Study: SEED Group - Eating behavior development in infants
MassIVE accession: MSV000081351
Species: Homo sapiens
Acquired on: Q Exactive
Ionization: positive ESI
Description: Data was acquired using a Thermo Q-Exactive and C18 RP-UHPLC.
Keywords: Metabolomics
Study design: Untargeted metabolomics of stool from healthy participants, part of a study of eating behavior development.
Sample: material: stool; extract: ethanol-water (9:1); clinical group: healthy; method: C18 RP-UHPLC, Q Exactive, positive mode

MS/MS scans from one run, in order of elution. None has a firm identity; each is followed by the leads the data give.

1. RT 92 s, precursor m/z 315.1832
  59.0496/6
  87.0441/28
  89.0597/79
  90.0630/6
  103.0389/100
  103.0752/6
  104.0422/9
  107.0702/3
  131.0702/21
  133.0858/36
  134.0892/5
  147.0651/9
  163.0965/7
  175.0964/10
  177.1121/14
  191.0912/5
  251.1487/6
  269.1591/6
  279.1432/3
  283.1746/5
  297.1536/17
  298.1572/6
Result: Likely magnesium adduct ion: MgC15H31O3S+.

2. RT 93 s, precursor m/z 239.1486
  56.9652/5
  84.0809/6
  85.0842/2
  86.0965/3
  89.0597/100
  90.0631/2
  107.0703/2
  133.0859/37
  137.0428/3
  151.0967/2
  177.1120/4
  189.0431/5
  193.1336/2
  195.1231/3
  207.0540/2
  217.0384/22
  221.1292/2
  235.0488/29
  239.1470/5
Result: Tentatively pentaethylene glycol, OCCOCCOCCOCCOCCO (C10H22O6, [M+H]+).
Candidates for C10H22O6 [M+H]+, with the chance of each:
- pentaethylene glycol, OCCOCCOCCOCCOCCO (0.52)
- 2-[2-[1-[2-(2-hydroxyethoxy)ethoxy]ethoxy]ethoxy]ethanol, CC(OCCOCCO)OCCOCCO (0.04)
- not listed (0.44)
Peak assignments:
- 89.0597 = C4H9O2+
- 239.1470 = C10H23O6+ (precursor)

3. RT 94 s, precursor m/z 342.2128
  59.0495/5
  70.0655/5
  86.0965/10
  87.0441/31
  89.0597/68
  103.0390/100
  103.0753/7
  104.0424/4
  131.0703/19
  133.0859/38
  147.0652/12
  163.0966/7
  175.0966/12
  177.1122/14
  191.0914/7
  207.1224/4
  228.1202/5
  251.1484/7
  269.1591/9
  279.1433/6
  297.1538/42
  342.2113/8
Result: Tentatively CCOC(=O)COCCOCCOCCOCCOCCO or a related isomer (C14H28O8, [M+NH4]+).
Candidates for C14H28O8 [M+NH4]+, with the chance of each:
- CCOC(=O)COCCOCCOCCOCCOCCO (0.42)
- not listed (0.58)
Peak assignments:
- 59.0495 = C3H7O+
- 87.0441 = C4H7O2+
- 89.0597 = C4H9O2+
- 103.0390 = C4H7O3+
- 103.0753 = C5H11O2+
- 131.0703 = C6H11O3+
- 147.0652 = C6H11O4+
- 163.0966 = C7H15O4+
- 175.0966 = C8H15O4+
- 177.1122 = C8H17O4+
- 207.1224 = C9H19O5+
- 251.1484 = C11H23O6+ (loss of C3H9NO2)
- 269.1591 = C11H25O7+ (loss of C3H7NO)
- 279.1433 = C12H23O7+ (loss of C2H9NO)
- 297.1538 = C12H25O8+ (loss of C2H7N)
- 342.2113 = C14H32NO8+ (precursor)

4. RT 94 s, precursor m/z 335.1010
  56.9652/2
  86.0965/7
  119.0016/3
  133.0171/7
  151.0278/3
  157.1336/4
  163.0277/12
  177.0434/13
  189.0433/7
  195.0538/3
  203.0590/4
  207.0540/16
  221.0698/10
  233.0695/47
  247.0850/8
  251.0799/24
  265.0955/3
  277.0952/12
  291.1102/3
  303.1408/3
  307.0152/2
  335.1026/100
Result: Likely metal adduct ion.

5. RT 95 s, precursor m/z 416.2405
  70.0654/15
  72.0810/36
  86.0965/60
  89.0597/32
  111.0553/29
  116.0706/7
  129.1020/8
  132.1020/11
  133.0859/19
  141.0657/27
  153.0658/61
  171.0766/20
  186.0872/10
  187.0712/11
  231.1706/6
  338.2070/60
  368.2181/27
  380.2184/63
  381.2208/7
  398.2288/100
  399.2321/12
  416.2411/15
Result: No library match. Ranked ion formulas (unconfirmed): C19H34N3O7+ 0.16. Low-mass fragments fit 171.0766 C7H11N2O3+, 153.0658 C7H9N2O2+, 141.0657 C6H9N2O2+, 132.1020 C6H14NO2+, 116.0706 C5H10NO2+, 111.0553 C5H7N2O+, 89.0597 C4H9O2+, 86.0965 C5H12N+, 72.0810 C4H10N+, 70.0654 C4H8N+. Possible markers: 89.0597 (polyethylene glycol unit), 86.0965 (leucine or isoleucine immonium).

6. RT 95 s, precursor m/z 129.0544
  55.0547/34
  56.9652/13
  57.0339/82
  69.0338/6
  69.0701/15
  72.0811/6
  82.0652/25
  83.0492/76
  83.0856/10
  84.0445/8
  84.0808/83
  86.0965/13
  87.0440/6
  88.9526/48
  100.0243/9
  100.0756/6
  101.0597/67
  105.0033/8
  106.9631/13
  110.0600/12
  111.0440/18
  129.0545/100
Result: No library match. No confident formula. Losses from the precursor: H2O to 111.0440, CO to 101.0597, CH2O2 to 83.0492, C2H2O3 to 55.0547. Low-mass fragments fit 111.0440 C6H7O2+, 101.0597 C5H9O2+, 87.0440 C4H7O2+, 84.0445 C4H6NO+, 83.0492 C5H7O+, 69.0701 C5H9+, 69.0338 C4H5O+, 57.0339 C3H5O+, 55.0547 C4H7+.

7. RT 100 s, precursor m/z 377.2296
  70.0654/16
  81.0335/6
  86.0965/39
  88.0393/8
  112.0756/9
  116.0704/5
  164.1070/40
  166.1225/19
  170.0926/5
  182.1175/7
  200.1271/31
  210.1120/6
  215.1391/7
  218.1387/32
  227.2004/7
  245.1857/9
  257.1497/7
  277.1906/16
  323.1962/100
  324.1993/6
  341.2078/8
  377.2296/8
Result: Best ion formula, uncertain: C17H33N2O7+.
Peak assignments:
- 70.0654 = C4H8N+
- 81.0335 = C5H5O+
- 86.0965 = C5H12N+
- 88.0393 = C3H6NO2+
- 112.0756 = C6H10NO+
- 116.0704 = C5H10NO2+
- 164.1070 = C10H14NO+
- 166.1225 = C10H16NO+
- 182.1175 = C10H16NO2+
- 200.1271 = C10H18NO3+
- 215.1391 = C10H19N2O3+
- 218.1387 = C10H20NO4+
- 227.2004 = C14H27O2+
- 245.1857 = C12H25N2O3+
- 257.1497 = C12H21N2O4+
- 277.1906 = C16H25N2O2+
- 323.1962 = C17H27N2O4+ (loss of 3 H2O)
- 341.2078 = C17H29N2O5+ (loss of 2 H2O)
- 377.2296 = C17H33N2O7+ (precursor)

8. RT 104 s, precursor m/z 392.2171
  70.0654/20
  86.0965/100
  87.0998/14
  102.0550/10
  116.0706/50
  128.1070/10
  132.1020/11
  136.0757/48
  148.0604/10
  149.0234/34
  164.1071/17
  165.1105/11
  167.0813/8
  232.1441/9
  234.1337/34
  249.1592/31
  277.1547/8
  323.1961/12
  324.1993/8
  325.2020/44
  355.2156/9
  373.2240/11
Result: Best ion formula, uncertain: C20H30N3O5+.
Candidates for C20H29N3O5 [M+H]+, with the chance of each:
- Leu-Tyr-Pro, CC(C)CC(N)C(=O)NC(Cc1ccc(O)cc1)C(=O)N1CCCC1C(=O)O (0.21)
- Ile-Tyr-Pro, CCC(C)C(N)C(=O)NC(Cc1ccc(O)cc1)C(=O)N1CCCC1C(=O)O (0.14)
- Tyr-Leu-Pro, CC(C)CC(NC(=O)C(N)Cc1ccc(O)cc1)C(=O)N1CCCC1C(=O)O (0.04)
- Tyr-Ile-Pro, CCC(C)C(NC(=O)C(N)Cc1ccc(O)cc1)C(=O)N1CCCC1C(=O)O (0.03)
- not listed (0.58)
Peak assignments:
- 70.0654 = C4H8N+
- 86.0965 = C5H12N+
- 102.0550 = C4H8NO2+
- 116.0706 = C5H10NO2+
- 128.1070 = C7H14NO+
- 132.1020 = C6H14NO2+
- 136.0757 = C8H10NO+
- 148.0604 = C5H10NO4+
- 149.0234 = C8H5O3+
- 164.1071 = C10H14NO+
- 167.0813 = C8H11N2O2+
- 232.1441 = C13H18N3O+
- 234.1337 = C10H20NO5+
- 249.1592 = C14H21N2O2+
- 277.1547 = C15H21N2O3+
- 323.1961 = C17H27N2O4+ (loss of C3H3NO)
- 325.2020 = C18H29O5+ (loss of C2HN3)

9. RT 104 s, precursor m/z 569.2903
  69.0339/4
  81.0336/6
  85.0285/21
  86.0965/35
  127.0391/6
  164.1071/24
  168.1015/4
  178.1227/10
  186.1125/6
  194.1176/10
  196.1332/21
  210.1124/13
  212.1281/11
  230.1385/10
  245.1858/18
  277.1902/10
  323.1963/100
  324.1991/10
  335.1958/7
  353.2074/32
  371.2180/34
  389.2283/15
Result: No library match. No confident formula. Losses from the precursor: C6H12O6 to 389.2283, C12H20O10 to 245.1858. Low-mass fragments fit 164.1071 C10H14NO+, 127.0391 C6H7O3+, 86.0965 C5H12N+, 85.0285 C4H5O2+, 81.0336 C5H5O+. Possible markers: 86.0965 (leucine or isoleucine immonium).

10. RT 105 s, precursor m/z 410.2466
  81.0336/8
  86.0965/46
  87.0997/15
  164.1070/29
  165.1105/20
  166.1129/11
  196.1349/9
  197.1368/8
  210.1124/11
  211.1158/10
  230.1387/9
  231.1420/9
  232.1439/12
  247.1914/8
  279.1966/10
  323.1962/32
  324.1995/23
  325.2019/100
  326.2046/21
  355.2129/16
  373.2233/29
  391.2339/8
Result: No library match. No confident formula. Low-mass fragments fit 164.1070 C10H14NO+, 86.0965 C5H12N+, 81.0336 C5H5O+. Possible markers: 86.0965 (leucine or isoleucine immonium).

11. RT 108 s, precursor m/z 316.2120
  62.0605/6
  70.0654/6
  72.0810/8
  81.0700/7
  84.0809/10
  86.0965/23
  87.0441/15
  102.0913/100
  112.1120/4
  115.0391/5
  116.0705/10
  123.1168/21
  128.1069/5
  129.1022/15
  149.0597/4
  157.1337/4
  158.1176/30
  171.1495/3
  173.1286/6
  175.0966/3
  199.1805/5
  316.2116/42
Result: Likely formula C16H29NO5 ([M+H]+, ion C16H30NO5+). A better scan would help confirm this.
Candidates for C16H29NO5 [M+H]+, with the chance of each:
- COC(=O)CCC(=O)OCCN1C(C)(C)CC(O)CC1(C)C (0.40)
- C=C(CC(=O)OC)OOCCN1C(C)(C)CC(O)CC1(C)C (0.03)
- not listed (0.57)
Peak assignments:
- 62.0605 = C2H8NO+
- 70.0654 = C4H8N+
- 72.0810 = C4H10N+
- 81.0700 = C6H9+
- 84.0809 = C5H10N+
- 86.0965 = C5H12N+
- 87.0441 = C4H7O2+
- 102.0913 = C5H12NO+
- 115.0391 = C5H7O3+
- 116.0705 = C5H10NO2+
- 123.1168 = C9H15+
- 128.1069 = C7H14NO+
- 149.0597 = C9H9O2+
- 158.1176 = C8H16NO2+
- 316.2116 = C16H30NO5+ (precursor)

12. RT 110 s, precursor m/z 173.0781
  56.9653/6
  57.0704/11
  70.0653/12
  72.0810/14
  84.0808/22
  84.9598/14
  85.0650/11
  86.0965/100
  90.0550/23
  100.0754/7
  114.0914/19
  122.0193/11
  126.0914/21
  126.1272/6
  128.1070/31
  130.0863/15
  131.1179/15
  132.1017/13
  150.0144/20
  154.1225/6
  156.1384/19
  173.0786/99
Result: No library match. No confident formula. Low-mass fragments fit 70.0653 C4H8N+, 57.0704 C4H9+.

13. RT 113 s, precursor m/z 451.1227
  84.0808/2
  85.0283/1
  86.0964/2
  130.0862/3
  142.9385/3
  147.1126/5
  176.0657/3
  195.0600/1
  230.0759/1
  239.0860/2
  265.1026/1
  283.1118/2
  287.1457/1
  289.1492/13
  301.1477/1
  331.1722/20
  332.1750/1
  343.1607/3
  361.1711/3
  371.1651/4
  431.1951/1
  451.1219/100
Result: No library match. No confident formula. Losses from the precursor: SO3 to 371.1651. Low-mass fragments fit 147.1126 C6H15N2O2+, 130.0862 C6H12NO2+, 86.0964 C5H12N+, 84.0808 C5H10N+.

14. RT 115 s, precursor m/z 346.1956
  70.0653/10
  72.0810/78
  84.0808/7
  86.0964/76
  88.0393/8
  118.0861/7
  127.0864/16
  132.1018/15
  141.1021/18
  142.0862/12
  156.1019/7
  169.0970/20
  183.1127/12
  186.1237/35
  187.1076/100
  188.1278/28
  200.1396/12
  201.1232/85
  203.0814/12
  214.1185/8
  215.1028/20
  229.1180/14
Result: Tentatively Asp-Leu-Val, CC(C)CC(NC(=O)C(N)CC(=O)O)C(=O)NC(C(=O)O)C(C)C or a related isomer (C15H27N3O6, [M+H]+).
Candidates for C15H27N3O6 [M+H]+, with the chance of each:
- Asp-Leu-Val, CC(C)CC(NC(=O)C(N)CC(=O)O)C(=O)NC(C(=O)O)C(C)C (0.08)
- Asp-Ile-Val, CCC(C)C(NC(=O)C(N)CC(=O)O)C(=O)NC(C(=O)O)C(C)C (0.07)
- not listed (0.85)
Peak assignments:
- 70.0653 = C4H8N+
- 72.0810 = C4H10N+
- 84.0808 = C5H10N+
- 86.0964 = C5H12N+
- 88.0393 = C3H6NO2+
- 118.0861 = C5H12NO2+
- 127.0864 = C6H11N2O+
- 132.1018 = C6H14NO2+
- 141.1021 = C7H13N2O+
- 142.0862 = C7H12NO2+
- 156.1019 = C8H14NO2+
- 169.0970 = C8H13N2O2+
- 183.1127 = C9H15N2O2+
- 186.1237 = C8H16N3O2+
- 187.1076 = C8H15N2O3+
- 188.1278 = C9H18NO3+
- 200.1396 = C9H18N3O2+
- 201.1232 = C9H17N2O3+
- 214.1185 = C9H16N3O3+
- 215.1028 = C9H15N2O4+
- 229.1180 = C10H17N2O4+

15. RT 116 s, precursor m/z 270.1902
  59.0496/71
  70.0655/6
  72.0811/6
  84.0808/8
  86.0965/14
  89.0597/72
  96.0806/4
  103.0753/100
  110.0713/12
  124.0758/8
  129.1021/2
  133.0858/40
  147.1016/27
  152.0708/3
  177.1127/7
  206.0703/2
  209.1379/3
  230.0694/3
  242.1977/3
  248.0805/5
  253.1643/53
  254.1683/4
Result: Likely 2,5,8,11,14-Pentaoxahexadecan-16-ol, COCCOCCOCCOCCOCCO (C11H24O6, [M+NH4]+). Class: Organooxygen compounds.
Candidates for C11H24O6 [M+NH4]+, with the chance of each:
- 2,5,8,11,14-Pentaoxahexadecan-16-ol, COCCOCCOCCOCCOCCO (0.89)
- not listed (0.11)
Peak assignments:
- 59.0496 = C3H7O+
- 89.0597 = C4H9O2+
- 103.0753 = C5H11O2+
- 147.1016 = C7H15O3+
- 177.1127 = C8H17O4+ (loss of C3H11NO2)
- 253.1643 = C11H25O6+ (loss of NH3)

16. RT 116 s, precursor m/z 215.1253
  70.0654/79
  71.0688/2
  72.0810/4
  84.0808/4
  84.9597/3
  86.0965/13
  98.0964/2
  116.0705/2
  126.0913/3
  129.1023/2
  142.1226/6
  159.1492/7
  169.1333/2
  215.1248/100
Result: Likely inorganic or metal-containing ion. A better scan would help confirm this.

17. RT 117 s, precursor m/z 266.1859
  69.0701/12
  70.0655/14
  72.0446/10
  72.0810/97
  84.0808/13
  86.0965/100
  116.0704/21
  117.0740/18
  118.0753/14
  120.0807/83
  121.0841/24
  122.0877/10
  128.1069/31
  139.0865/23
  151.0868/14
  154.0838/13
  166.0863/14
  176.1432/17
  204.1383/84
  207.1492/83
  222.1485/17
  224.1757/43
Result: Likely formula C14H20N2O2 ([M+NH4]+, ion C14H24N3O2+). A better scan would help confirm this.
Peak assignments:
- 69.0701 = C5H9+
- 70.0655 = C4H8N+
- 72.0446 = C3H6NO+
- 72.0810 = C4H10N+
- 84.0808 = C5H10N+
- 86.0965 = C5H12N+
- 116.0704 = C5H10NO2+
- 120.0807 = C8H10N+
- 128.1069 = C7H14NO+
- 139.0865 = C7H11N2O+
- 151.0868 = C8H11N2O+
- 166.0863 = C9H12NO2+
- 176.1432 = C12H18N+ (loss of C2H6N2O2)
- 204.1383 = C13H18NO+ (loss of CH6N2O)
- 207.1492 = C12H19N2O+ (loss of C2H5NO)
- 222.1485 = C13H20NO2+ (loss of CH4N2)
- 224.1757 = C12H22N3O+ (loss of C2H2O)

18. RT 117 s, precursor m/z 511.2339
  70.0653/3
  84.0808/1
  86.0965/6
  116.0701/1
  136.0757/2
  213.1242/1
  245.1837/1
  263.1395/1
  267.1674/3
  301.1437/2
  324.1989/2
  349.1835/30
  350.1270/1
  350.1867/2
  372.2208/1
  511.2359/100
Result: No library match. No confident formula. Low-mass fragments fit 136.0757 C8H10NO+, 86.0965 C5H12N+, 70.0653 C4H8N+. Possible markers: 86.0965 (leucine or isoleucine immonium).

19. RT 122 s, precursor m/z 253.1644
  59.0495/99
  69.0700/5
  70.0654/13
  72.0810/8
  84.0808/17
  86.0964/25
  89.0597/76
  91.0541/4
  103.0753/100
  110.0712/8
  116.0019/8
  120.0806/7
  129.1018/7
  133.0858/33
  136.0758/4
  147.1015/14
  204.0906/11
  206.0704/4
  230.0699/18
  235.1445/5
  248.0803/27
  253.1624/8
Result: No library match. No confident formula. Low-mass fragments fit 147.1015 C7H15O3+, 120.0806 C8H10N+, 110.0712 C5H8N3+, 103.0753 C5H11O2+, 89.0597 C4H9O2+, 86.0964 C5H12N+, 84.0808 C5H10N+, 72.0810 C4H10N+, 70.0654 C4H8N+, 59.0495 C3H7O+. Possible markers: 89.0597 (polyethylene glycol unit), 86.0964 (leucine or isoleucine immonium), 84.0808 (lysine or pipecolate immonium).

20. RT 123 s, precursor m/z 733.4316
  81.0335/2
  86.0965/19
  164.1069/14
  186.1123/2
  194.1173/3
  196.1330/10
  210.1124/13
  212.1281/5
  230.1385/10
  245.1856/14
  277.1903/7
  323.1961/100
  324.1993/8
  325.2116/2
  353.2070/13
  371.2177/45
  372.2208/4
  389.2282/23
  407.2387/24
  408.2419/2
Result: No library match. No confident formula. Low-mass fragments fit 164.1069 C10H14NO+, 86.0965 C5H12N+. Possible markers: 86.0965 (leucine or isoleucine immonium).

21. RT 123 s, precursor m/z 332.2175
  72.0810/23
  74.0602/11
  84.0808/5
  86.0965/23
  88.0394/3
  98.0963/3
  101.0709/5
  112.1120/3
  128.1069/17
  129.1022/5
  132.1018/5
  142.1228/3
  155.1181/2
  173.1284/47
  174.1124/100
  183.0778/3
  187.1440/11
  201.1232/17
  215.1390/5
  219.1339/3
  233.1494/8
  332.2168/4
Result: Likely formula C15H29N3O5 ([M+H]+, ion C15H30N3O5+).
Candidates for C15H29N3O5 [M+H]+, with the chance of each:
- Thr-Val-Leu, CC(C)CC(NC(=O)C(NC(=O)C(N)C(C)O)C(C)C)C(=O)O (0.20)
- Thr-Val-Ile, CCC(C)C(NC(=O)C(NC(=O)C(N)C(C)O)C(C)C)C(=O)O (0.14)
- not listed (0.66)
Peak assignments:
- 72.0810 = C4H10N+
- 74.0602 = C3H8NO+
- 84.0808 = C5H10N+
- 86.0965 = C5H12N+
- 101.0709 = C4H9N2O+
- 128.1069 = C7H14NO+
- 129.1022 = C6H13N2O+
- 132.1018 = C6H14NO2+
- 173.1284 = C8H17N2O2+
- 174.1124 = C8H16NO3+
- 187.1440 = C9H19N2O2+
- 201.1232 = C9H17N2O3+
- 215.1390 = C10H19N2O3+
- 233.1494 = C10H21N2O4+ (loss of C5H9NO)
- 332.2168 = C15H30N3O5+ (precursor)

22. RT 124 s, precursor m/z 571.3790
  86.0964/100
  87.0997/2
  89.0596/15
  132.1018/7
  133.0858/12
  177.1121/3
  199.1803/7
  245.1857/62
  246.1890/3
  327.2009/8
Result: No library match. Ranked ion formulas (unconfirmed): C26H55N2O11+ 0.21. Low-mass fragments fit 132.1018 C6H14NO2+, 89.0596 C4H9O2+, 86.0964 C5H12N+. Possible markers: 86.0964 (leucine or isoleucine immonium).
